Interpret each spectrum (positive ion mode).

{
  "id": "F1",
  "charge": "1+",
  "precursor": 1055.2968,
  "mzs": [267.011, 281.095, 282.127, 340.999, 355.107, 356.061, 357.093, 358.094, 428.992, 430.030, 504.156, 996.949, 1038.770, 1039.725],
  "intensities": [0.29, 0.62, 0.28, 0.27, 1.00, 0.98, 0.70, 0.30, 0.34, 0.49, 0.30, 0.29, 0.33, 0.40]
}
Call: Reads as siloxane background ion. This scan alone may not settle the call. RT 25.3 min.

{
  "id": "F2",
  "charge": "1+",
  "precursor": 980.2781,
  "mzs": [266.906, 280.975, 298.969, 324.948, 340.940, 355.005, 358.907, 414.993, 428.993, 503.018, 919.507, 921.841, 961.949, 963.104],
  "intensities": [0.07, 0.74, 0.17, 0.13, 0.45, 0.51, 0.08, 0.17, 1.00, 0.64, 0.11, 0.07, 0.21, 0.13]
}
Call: Reads as siloxane background ion. This scan alone may not settle the call. RT 25.2 min.

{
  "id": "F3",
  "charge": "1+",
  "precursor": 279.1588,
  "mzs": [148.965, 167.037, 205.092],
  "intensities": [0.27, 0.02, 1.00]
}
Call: Composition C16H23O4+; not identified further. This scan alone may not settle the call. Some main peaks are unassigned, so the spectrum may be mixed. RT 25.2 min.

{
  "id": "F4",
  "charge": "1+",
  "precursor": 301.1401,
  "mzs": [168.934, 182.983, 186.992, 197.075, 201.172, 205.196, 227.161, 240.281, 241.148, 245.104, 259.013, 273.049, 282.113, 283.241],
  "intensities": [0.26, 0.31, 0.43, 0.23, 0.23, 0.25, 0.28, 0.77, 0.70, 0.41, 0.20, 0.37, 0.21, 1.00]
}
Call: Tentative composition C16H22NaO4+. This scan alone may not settle the call. Some main peaks are unassigned, so the spectrum may be mixed. RT 25.8 min.

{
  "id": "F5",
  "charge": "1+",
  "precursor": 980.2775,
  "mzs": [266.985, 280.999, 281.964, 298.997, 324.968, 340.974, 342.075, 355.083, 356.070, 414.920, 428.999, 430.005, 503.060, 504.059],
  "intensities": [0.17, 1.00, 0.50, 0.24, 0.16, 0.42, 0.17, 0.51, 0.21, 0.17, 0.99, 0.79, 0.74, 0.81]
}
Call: Reads as siloxane background ion. This scan alone may not settle the call. RT 24.8 min.

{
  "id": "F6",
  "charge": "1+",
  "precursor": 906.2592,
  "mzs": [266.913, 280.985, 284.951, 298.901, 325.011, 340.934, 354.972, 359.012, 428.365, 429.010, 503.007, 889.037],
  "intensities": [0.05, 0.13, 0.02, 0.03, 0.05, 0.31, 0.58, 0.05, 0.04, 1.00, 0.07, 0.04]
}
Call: Reads as siloxane background ion. This scan alone may not settle the call. RT 24.1 min.

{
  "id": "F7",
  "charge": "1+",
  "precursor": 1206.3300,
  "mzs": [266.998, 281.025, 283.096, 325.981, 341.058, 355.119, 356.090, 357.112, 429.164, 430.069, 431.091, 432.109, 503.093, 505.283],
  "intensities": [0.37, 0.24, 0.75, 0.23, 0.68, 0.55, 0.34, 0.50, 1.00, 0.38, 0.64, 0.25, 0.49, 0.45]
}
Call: Reads as siloxane background ion. This scan alone may not settle the call. RT 25.9 min.

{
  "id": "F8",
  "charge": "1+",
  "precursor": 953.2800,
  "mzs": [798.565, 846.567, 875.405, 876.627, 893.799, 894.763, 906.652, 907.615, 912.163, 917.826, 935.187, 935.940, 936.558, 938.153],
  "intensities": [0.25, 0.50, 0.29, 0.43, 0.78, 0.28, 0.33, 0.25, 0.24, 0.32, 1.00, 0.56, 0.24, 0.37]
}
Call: Reads as siloxane background ion. This scan alone may not settle the call. RT 24.1 min.

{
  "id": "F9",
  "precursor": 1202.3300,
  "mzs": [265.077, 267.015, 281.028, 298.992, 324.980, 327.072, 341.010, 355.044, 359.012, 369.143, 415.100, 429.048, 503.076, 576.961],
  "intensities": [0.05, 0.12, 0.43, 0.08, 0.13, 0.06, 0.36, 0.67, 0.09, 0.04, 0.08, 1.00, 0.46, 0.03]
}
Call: Reads as siloxane background ion. This scan alone may not settle the call. RT 25.7 min.

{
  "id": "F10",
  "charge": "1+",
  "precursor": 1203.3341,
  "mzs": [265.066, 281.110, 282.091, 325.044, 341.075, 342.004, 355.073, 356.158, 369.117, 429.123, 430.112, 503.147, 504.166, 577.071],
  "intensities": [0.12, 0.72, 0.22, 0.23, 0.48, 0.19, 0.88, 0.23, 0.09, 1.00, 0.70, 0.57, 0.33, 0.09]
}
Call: Reads as siloxane background ion. This scan alone may not settle the call. RT 25.9 min.

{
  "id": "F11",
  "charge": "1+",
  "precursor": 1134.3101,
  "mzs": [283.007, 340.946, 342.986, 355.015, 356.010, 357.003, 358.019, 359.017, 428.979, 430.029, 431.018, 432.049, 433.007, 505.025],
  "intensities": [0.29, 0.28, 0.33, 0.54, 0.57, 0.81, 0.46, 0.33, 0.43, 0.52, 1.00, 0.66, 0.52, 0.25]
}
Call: Reads as siloxane background ion. This scan alone may not settle the call. RT 25.4 min.

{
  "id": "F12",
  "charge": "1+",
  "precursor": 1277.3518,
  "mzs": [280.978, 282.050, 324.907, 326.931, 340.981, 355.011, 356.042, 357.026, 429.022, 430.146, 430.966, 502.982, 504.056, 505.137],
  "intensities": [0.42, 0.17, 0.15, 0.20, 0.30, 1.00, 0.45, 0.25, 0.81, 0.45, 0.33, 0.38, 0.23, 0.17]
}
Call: Reads as siloxane background ion. This scan alone may not settle the call. RT 26.0 min.

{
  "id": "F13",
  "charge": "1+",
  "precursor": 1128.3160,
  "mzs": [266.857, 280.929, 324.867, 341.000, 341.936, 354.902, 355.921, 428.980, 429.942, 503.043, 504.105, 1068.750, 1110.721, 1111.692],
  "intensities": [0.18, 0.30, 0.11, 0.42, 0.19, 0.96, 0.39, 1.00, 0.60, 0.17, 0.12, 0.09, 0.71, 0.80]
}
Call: Reads as siloxane background ion. This scan alone may not settle the call. RT 26.0 min.

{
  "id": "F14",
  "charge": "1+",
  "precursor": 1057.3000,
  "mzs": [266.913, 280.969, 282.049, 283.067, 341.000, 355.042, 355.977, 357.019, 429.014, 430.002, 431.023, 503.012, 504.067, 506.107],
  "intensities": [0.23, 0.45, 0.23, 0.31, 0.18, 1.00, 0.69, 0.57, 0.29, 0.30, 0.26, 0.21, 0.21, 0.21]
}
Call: Reads as siloxane background ion. This scan alone may not settle the call. RT 25.1 min.

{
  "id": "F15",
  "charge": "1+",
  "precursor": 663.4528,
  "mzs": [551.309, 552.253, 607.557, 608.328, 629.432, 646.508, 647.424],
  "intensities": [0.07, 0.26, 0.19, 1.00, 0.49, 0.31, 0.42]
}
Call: Composition C42H64O4P+; not identified further. This scan alone may not settle the call. Some main peaks are unassigned, so the spectrum may be mixed. RT 23.9 min.

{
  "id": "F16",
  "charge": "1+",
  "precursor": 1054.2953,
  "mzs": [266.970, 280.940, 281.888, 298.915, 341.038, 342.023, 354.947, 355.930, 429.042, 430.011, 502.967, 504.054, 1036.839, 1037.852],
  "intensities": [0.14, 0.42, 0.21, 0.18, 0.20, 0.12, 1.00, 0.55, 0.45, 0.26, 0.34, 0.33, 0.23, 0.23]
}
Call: Reads as siloxane background ion. This scan alone may not settle the call. RT 25.5 min.

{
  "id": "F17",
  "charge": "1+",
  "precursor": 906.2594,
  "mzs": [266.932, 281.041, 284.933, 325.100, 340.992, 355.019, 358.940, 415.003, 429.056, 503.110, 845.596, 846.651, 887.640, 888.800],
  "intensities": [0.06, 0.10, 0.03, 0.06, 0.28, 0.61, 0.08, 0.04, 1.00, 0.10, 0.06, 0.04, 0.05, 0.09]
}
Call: Reads as siloxane background ion. This scan alone may not settle the call. RT 24.5 min.

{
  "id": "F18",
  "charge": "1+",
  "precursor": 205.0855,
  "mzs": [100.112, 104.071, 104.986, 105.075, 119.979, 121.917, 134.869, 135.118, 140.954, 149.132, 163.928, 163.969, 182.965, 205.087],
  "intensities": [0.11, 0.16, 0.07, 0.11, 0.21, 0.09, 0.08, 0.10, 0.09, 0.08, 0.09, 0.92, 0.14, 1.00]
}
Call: Fragments with one fitting formula: 100.112 C6H14N+. RT 24.1 min.

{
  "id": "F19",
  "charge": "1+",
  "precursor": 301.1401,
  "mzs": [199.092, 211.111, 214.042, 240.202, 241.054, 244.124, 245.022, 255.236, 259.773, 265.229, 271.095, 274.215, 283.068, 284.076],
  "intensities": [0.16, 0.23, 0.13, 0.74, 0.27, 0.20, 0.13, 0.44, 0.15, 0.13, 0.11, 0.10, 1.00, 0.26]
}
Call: Composition C16H22NaO4+; not identified further. Another ion of the same compound would help confirm this. Some main peaks are unassigned, so the spectrum may be mixed. RT 25.1 min.

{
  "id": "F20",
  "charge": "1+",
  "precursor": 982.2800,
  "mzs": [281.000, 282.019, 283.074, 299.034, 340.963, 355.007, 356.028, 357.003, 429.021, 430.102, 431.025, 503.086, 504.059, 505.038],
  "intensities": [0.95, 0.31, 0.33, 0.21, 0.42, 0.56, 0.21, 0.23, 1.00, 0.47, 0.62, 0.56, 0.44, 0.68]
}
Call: Tentative composition C43H52NO25+. RT 24.5 min.
Peak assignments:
  431.025 = C19H11O12+
  430.102 = C10H24NO17+
  356.028 = C6H14NO16+
  340.963 = C8H5O15+
  283.074 = C20H11O2+
  281.000 = C4H9O14+

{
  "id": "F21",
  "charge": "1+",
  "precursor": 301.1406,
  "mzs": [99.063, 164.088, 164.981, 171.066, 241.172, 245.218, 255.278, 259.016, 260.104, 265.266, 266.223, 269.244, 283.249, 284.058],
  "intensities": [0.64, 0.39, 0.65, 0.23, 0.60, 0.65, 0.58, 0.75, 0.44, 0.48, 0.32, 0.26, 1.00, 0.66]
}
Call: Composition C16H22NaO4+; not identified further. Another ion of the same compound would help confirm this. Some main peaks are unassigned, so the spectrum may be mixed. RT 24.2 min.

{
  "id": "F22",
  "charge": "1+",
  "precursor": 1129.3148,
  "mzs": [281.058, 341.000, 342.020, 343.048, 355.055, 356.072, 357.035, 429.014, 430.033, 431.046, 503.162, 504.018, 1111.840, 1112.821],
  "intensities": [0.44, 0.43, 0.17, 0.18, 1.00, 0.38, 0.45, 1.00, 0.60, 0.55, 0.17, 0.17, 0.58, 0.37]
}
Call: Reads as siloxane background ion. This scan alone may not settle the call. RT 25.7 min.

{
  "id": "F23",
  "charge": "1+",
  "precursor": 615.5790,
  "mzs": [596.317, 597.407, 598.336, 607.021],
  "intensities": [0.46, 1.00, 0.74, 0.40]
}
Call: Tentative composition C38H76N2NaO2+. Another ion of the same compound would help confirm this. RT 23.9 min.

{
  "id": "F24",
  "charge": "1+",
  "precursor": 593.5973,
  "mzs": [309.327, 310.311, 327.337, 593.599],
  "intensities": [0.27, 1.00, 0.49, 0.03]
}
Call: Likely CCCCCCCCCCCCCCCCCC(=O)NCCNC(=O)CCCCCCCCCCCCCCCCC or a close isomer (C38H76N2O2, [M+H]+). Class: Fatty Acyls. RT 23.8 min.
Peak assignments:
  593.599 = C38H77N2O2+ (precursor)
  327.337 = C20H43N2O+
  310.311 = C20H40NO+
  309.327 = C20H41N2+
Chance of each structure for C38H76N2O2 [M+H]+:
  CCCCCCCCCCCCCCCCCC(=O)NCCNC(=O)CCCCCCCCCCCCCCCCC 0.75
  something else 0.25

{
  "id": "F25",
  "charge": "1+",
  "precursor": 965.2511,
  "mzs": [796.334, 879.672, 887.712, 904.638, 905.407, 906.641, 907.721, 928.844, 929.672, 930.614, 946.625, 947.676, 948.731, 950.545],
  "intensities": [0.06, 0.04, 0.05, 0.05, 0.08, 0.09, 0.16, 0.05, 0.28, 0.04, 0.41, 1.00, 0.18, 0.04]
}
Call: Tentative composition C43H49O25+. Another ion of the same compound would help confirm this. RT 24.6 min.

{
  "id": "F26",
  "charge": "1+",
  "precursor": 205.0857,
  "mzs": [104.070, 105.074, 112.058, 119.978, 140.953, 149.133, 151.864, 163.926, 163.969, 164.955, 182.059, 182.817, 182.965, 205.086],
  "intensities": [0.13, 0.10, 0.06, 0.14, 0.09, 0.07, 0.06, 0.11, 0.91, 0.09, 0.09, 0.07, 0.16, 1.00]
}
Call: Tentative composition C12H13O3+. This scan alone may not settle the call. RT 25.3 min.

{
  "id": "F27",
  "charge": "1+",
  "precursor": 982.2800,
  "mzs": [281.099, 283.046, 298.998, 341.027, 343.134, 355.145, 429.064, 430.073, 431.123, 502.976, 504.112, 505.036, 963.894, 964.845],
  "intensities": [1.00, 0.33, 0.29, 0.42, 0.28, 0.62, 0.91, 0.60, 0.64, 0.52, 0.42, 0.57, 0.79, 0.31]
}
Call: Tentative composition C43H52NO25+. RT 25.2 min.
Peak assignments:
  504.112 = C23H22NO12+
  431.123 = C21H21NO9+•
  343.134 = C23H19O3+
  341.027 = C17H9O8+
  283.046 = C12H11O8+

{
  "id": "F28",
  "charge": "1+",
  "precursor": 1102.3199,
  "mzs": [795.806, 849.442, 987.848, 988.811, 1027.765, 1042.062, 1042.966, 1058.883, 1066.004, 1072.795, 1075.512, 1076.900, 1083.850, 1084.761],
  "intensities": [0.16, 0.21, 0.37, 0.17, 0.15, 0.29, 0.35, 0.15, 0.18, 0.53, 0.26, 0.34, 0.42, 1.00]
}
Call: Reads as siloxane background ion. This scan alone may not settle the call. RT 25.1 min.

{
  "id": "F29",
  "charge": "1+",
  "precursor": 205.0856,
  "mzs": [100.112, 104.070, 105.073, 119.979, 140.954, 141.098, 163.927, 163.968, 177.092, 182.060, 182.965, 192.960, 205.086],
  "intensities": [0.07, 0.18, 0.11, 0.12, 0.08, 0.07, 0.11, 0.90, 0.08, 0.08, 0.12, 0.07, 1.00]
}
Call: Tentative composition C12H13O3+. This scan alone may not settle the call. RT 24.6 min.

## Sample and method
MS platform: LTQ Velos ETD
Run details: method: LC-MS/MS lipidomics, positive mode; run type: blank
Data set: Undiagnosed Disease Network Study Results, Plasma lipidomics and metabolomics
